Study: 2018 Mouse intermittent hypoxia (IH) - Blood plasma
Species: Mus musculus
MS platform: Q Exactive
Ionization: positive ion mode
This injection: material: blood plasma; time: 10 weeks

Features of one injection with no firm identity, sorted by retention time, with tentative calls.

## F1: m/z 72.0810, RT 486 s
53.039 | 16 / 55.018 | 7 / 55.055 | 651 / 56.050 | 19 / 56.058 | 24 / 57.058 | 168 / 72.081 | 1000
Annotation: Ion formula probably C4H10N+. (p = 0.87).
Peak assignments: 55.055 = C4H7+; 72.081 = C4H10N+ (precursor)

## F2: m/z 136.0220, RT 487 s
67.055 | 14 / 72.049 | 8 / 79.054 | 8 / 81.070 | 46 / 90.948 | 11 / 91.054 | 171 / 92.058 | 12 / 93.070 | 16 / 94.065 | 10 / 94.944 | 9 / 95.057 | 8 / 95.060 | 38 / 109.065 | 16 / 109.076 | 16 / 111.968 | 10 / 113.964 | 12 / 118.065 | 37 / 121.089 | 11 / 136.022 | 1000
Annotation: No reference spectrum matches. No formula scored well.

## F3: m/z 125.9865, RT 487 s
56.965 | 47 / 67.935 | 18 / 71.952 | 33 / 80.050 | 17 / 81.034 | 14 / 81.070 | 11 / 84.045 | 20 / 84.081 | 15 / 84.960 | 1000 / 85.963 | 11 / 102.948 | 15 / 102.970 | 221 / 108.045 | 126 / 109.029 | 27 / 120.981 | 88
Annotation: Probably not a sample metabolite as such: calcium adduct ion, CaC3H4NO2+. (p = 0.65)

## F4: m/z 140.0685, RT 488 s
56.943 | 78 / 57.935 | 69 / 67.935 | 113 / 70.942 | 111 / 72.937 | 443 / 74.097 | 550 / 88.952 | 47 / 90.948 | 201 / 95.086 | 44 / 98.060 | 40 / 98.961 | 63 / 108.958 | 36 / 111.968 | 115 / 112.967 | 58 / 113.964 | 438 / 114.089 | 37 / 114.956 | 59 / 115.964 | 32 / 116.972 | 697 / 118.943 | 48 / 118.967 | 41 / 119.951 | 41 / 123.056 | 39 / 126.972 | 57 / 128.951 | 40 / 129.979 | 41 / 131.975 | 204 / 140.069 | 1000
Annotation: Ion formula probably C5H11NNaO2+. This ion alone may not settle the call. Some main peaks are unassigned, so the spectrum may be mixed.

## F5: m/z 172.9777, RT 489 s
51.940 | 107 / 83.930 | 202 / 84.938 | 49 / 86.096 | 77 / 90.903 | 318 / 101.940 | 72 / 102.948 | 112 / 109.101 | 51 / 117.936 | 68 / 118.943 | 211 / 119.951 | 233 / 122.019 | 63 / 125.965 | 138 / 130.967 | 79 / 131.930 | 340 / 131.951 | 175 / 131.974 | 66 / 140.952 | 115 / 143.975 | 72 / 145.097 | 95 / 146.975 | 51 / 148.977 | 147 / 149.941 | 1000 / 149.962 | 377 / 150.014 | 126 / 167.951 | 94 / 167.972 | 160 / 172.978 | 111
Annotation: Reads as inorganic or metal-containing ion. (p = 0.80)

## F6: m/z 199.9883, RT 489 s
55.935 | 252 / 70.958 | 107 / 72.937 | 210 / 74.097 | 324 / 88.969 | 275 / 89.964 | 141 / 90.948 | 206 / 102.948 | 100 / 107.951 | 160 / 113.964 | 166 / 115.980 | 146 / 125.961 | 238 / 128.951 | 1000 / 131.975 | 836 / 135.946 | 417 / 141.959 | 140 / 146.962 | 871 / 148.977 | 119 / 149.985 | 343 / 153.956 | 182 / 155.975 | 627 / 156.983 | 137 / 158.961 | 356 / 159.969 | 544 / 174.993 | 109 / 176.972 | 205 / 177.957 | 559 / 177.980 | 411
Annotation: Reads as inorganic or metal-containing ion. (p = 0.80)

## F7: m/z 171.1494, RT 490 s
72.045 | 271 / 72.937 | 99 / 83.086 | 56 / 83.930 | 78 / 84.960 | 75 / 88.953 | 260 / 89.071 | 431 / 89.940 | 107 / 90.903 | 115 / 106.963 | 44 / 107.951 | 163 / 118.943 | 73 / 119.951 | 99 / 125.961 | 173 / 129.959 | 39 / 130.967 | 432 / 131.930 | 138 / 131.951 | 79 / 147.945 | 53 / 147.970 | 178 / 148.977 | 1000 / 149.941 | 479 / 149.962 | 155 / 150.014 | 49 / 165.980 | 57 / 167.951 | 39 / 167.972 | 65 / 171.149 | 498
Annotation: Ion formula probably C9H19N2O+. The call may need more than this one scan. Some main peaks are unassigned, so the spectrum may be mixed.

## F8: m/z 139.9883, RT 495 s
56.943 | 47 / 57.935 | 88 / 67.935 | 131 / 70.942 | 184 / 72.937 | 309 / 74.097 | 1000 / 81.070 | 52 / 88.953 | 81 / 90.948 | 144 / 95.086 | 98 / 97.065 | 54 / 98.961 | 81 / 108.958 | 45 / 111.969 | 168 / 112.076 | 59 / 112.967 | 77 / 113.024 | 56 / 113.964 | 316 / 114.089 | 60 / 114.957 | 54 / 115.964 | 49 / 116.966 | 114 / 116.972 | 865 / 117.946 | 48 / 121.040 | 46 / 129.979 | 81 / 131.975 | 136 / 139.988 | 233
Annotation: Reads as inorganic or metal-containing ion. (p = 0.80)
